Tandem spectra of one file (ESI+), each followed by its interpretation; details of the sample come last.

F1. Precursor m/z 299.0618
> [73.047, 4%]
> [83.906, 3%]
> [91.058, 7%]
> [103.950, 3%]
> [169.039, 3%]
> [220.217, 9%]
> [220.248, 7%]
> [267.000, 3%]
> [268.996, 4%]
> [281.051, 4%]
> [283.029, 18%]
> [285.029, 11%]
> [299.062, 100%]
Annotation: Likely metal adduct ion. (p = 0.52). Eluted at 0.9 min.

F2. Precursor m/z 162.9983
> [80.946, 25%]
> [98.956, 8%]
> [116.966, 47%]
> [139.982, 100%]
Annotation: Likely inorganic or metal-containing ion. (p = 0.80). Eluted at 0.9 min.

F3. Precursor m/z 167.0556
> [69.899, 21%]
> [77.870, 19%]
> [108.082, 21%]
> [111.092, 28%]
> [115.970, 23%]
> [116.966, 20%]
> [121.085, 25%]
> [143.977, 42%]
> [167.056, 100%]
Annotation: Likely inorganic or metal-containing ion. This scan alone may not settle the call. (p = 0.78). Eluted at 0.9 min.

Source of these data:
The study covers: Botrytis cinerea, Bacillus subtilis
MS platform: Q Exactive HF
Method: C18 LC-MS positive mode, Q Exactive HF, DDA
Dataset: Botrytis-Bacillus - Interaction
Keywords: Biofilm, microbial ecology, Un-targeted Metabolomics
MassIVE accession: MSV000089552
